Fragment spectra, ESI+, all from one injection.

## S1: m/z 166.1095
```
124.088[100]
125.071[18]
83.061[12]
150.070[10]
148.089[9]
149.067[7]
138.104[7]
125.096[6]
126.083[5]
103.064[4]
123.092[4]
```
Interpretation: Candidate ion formulas, none certain: C7H12N5+ (63% of fragment height). Top candidate: [M+H]+ of C7H11N5. If C7H12N5+: fragments: 124.088 C6H10N3+, 83.061 C4H7N2+. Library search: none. Observed at 8.8 min.

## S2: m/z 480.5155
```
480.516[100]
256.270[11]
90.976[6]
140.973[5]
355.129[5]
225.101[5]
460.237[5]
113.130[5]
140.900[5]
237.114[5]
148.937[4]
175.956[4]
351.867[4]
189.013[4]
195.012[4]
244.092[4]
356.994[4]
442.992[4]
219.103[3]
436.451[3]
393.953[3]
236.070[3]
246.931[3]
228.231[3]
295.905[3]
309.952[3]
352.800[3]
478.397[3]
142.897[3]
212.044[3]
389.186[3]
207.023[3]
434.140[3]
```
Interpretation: Best ion formula, uncertain: C32H66NO+. A better scan would help confirm this. Observed at 8.9 min.

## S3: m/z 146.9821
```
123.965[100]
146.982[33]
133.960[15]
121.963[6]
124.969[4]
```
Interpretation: Reads as inorganic or metal-containing ion. Observed at 8.9 min.

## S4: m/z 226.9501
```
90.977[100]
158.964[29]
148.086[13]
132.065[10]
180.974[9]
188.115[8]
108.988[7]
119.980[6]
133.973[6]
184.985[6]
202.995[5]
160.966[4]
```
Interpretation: Reads as salt cluster ion (C3H3O6Na4+). A better scan would help confirm this. Observed at 8.9 min.

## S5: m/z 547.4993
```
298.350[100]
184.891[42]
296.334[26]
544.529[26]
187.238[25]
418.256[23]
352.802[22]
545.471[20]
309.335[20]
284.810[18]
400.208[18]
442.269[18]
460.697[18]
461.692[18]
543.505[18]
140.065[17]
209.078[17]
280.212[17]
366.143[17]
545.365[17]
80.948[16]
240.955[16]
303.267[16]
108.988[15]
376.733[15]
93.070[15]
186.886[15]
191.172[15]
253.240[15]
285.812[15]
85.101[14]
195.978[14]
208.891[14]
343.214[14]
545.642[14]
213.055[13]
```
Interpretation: By mass alone: 93.070 C7H9+, 85.101 C6H13+. Formula: undetermined. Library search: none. Observed at 8.9 min.

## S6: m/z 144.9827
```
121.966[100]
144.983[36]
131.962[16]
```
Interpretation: Reads as inorganic or metal-containing ion. Observed at 9.0 min.

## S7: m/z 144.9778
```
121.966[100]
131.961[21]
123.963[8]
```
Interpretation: Reads as inorganic or metal-containing ion. Observed at 9.1 min.

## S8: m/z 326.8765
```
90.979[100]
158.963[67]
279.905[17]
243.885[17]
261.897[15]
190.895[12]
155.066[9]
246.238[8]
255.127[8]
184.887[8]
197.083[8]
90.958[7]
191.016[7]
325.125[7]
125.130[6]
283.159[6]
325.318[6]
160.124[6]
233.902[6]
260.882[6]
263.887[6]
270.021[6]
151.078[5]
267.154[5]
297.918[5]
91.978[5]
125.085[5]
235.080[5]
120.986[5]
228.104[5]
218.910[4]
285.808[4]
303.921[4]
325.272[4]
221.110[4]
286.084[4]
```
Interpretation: Reads as salt cluster ion (C2H4O4Cl2F3Na3K+). A better scan would help confirm this. Observed at 9.1 min.

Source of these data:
Species: Homo sapiens
Instrument: impact
Preparation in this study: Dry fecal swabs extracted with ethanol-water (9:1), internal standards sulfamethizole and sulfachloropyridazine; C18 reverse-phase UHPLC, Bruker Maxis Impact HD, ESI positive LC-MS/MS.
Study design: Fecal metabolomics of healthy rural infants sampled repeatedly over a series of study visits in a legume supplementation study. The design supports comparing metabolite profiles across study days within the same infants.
Time: day 24
Method: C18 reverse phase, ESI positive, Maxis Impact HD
Clinical group: healthy
Extract: ethanol-water (9:1)
Material: feces
Dataset: Malawi Legume Study
